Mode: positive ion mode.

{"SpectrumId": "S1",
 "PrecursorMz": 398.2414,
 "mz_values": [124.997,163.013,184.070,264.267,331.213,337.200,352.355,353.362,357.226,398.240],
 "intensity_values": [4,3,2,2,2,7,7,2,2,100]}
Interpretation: Ion formula C26H33NNaO+; adduct and structure open. Another ion of the same compound would help confirm this. Observed at 7.5 min.

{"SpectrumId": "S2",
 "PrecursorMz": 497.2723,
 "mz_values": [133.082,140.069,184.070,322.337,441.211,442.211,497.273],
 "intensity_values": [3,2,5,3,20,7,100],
 "annotation": ["","","","","C24H35NaO4P+","","C28H43NaO4P+ precursor"]}
Interpretation: Likely formula C28H43O4P ([M+Na]+, ion C28H43NaO4P+). Likely class: Organic phosphoric acids and derivatives. Another ion of the same compound would help confirm this. Estimated probability 0.82. Observed at 7.9 min.

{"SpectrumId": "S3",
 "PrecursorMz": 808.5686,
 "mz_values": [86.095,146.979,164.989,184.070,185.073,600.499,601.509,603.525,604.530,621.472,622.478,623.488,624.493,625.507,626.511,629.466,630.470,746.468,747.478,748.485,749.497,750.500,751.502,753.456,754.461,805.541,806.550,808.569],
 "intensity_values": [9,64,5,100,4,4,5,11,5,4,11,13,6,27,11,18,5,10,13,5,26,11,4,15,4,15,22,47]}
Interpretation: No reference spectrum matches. No confident formula. Precursor loses C3H9N to 749.497. Small ions: 86.095 C5H12N+. Observed at 8.3 min.

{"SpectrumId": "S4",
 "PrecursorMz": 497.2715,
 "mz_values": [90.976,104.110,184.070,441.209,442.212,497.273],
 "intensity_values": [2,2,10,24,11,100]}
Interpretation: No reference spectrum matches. Ranked ion formulas (unconfirmed): C26H41O9+, score 0.10. Precursor loses C4H8 to 441.209. Observed at 8.0 min.

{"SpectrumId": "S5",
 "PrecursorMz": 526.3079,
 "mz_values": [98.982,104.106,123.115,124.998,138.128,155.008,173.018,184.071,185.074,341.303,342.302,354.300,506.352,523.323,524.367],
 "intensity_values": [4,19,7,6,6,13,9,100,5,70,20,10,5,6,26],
 "annotation": ["H4O4P+","C5H14NO+","C9H15+","C2H6O4P+","C9H16N+","C3H8O5P+","C3H10O6P+","","","C21H41O3+","","C21H40NO3+","","",""]}
Interpretation: A weak lead: LPS 18:0, C24H48NO9P, [M+H]+. Estimated probability 0.57. Observed at 7.3 min.

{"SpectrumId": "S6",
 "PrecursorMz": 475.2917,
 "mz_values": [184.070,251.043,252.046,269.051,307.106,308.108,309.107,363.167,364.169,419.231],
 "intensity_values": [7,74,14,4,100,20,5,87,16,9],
 "annotation": ["","C12H12O4P+","","","C16H20O4P+","","","C20H28O4P+","","C24H36O4P+"]}
Interpretation: Tentatively bis(2,4-ditert-butylphenyl) hydrogen phosphate, CC(C)(C)c1ccc(OP(=O)(O)Oc2ccc(C(C)(C)C)cc2C(C)(C)C)c(C(C)(C)C)c1 (C28H43O4P, [M+H]+). Likely class: Organic phosphoric acids and derivatives. Estimated probability 0.57. Observed at 7.8 min.
Possible structures for C28H43O4P [M+H]+ (probability): 0.57 bis(2,4-ditert-butylphenyl) hydrogen phosphate, CC(C)(C)c1ccc(OP(=O)(O)Oc2ccc(C(C)(C)C)cc2C(C)(C)C)c(C(C)(C)C)c1; 0.43 other

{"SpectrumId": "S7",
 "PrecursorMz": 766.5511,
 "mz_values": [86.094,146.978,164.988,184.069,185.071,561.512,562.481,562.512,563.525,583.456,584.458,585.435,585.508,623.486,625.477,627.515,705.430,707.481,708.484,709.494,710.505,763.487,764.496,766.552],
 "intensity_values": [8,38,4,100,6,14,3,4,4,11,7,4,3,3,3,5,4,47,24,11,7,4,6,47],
 "annotation": ["C5H12N+","","","","","","","","","C34H63O7+","","","","","","C37H71O7+","","C37H72O10P+","C36H71NO10P+","C37H74O10P+","","","","C40H81NO10P+ precursor"]}
Interpretation: Ion formula probably C40H81NO10P+. A better scan would help confirm this. Estimated probability 0.74. Observed at 9.0 min.

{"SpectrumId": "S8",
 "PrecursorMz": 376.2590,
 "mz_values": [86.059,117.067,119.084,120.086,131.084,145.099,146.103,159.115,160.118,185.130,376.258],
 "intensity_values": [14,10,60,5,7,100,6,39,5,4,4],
 "annotation": ["C4H8NO+","C9H9+","C9H11+","","C10H11+","C11H13+","","C12H15+","","C14H17+","C26H34NO+ precursor"]}
Interpretation: Likely formula C26H33NO ([M+H]+, ion C26H34NO+). Estimated probability 0.88. Observed at 7.5 min.

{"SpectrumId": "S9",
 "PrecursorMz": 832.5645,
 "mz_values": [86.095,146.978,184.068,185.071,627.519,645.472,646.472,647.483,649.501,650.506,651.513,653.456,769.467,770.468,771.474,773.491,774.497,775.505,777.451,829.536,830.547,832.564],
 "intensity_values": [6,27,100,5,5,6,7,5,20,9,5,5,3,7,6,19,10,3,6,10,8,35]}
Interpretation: Ion formula probably C46H82NNaO8P+. The selected precursor is its M+2 isotope peak. Estimated probability 0.66. Observed at 8.9 min.

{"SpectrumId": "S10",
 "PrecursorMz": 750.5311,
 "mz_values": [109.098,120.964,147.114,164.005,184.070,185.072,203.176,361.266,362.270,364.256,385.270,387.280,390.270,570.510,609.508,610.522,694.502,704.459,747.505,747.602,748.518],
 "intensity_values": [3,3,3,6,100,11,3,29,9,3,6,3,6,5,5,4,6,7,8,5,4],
 "annotation": ["","","","","","","","","","","","","C20H41NO4P+","","","","","","","",""]}
Interpretation: Ion formula probably C43H77NO7P+. A better scan would help confirm this. Estimated probability 0.59. Observed at 8.3 min.

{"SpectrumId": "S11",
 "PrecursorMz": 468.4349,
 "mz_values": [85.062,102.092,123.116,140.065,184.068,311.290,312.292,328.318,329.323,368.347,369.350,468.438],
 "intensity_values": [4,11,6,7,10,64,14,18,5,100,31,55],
 "annotation": ["","C5H12NO+","C9H15+","","","C20H39O2+","","C20H42NO2+","","C23H46NO2+","","C29H58NO3+ precursor"]}
Interpretation: Tentatively CCCCCCCCCCCCCCCCCC(=O)OCCN1C(C)(C)CC(O)CC1(C)C or a related isomer (C29H57NO3, [M+H]+). Likely class: Fatty Acyls. Estimated probability 0.62. Observed at 7.9 min.
Possible structures for C29H57NO3 [M+H]+ (probability): 0.62 CCCCCCCCCCCCCCCCCC(=O)OCCN1C(C)(C)CC(O)CC1(C)C; 0.38 other

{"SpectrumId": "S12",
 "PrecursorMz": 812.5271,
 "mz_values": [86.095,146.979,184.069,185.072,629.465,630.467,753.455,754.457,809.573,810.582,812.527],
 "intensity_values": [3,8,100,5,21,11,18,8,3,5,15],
 "annotation": ["","","","","","","C39H71NaO10P+","","","","C42H80NNaO10P+ precursor"]}
Interpretation: Ion formula probably C42H80NNaO10P+. Likely class: Glycerophospholipids. Estimated probability 0.62. Observed at 8.5 min.

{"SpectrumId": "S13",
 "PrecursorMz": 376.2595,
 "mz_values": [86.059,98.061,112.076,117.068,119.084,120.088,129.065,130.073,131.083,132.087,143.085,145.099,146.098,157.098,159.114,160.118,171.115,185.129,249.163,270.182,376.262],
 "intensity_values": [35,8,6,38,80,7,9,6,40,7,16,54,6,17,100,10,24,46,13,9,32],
 "annotation": ["C4H8NO+","C5H8NO+","C6H10NO+","C9H9+","C9H11+","","","","","","C11H11+","C11H13+","","","C12H15+","","C13H15+","C14H17+","C19H21+","C18H24NO+","C26H34NO+ precursor"]}
Interpretation: Likely formula C26H33NO ([M+H]+, ion C26H34NO+). Estimated probability 0.87. Observed at 7.4 min.

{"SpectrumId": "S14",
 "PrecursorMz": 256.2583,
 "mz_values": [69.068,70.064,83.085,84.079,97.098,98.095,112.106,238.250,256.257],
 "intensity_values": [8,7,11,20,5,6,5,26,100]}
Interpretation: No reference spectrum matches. No confident formula. Observed at 8.6 min.

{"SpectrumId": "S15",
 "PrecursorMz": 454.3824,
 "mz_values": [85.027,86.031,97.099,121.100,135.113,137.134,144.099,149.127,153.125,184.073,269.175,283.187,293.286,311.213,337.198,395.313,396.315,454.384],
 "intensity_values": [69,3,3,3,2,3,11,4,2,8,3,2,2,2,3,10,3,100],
 "annotation": ["C4H5O2+","","","C9H13+","","","C7H14NO2+","","","","C15H25O4+","","","","","C24H43O4+","","C27H52NO4+ precursor"]}
Interpretation: A weak lead: CAR 20:1, C27H52NO4, [M]+. Estimated probability 0.61. Observed at 7.5 min.

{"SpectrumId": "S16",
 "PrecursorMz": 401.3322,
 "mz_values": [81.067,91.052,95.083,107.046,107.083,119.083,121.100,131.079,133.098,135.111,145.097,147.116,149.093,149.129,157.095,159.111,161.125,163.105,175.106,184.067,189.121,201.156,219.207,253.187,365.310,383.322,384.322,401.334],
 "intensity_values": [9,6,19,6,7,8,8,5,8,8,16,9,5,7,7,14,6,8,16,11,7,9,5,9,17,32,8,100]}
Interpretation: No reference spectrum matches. Ranked ion formulas (unconfirmed): C22H45N2O4+, score 0.46. Precursor loses H2O to 383.322, 2 H2O to 365.310. Observed at 8.8 min.

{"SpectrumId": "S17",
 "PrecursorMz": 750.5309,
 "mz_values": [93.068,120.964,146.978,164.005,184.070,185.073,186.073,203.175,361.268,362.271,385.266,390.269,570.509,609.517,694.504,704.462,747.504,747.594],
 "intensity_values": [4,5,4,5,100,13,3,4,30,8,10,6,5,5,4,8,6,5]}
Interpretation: Ion formula C43H77NO7P+; adduct and structure open. Observed at 8.2 min.

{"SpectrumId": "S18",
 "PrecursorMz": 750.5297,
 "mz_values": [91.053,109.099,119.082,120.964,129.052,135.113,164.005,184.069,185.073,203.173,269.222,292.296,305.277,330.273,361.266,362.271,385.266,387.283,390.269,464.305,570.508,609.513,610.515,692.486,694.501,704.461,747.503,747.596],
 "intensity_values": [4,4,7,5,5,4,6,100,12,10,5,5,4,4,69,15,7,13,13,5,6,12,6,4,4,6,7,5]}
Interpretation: Ion formula C43H77NO7P+; adduct and structure open. Observed at 8.5 min.

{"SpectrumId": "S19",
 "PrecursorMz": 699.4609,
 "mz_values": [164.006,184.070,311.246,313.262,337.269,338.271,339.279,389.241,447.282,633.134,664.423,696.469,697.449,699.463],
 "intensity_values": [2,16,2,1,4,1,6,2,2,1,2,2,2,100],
 "annotation": ["","","","","","","","","","","C37H63NO7P+","","","C37H68N2O8P+ precursor"]}
Interpretation: Ion formula probably C37H68N2O8P+. Observed at 9.0 min.

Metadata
Sample origin: Mus musculus
Instrument: impact
Preparation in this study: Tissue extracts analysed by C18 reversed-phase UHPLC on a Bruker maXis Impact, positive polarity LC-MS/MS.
Method: C18 RP-UHPLC positive maXis Impact
Treatment: Candida colonization
Material: uterus
Repository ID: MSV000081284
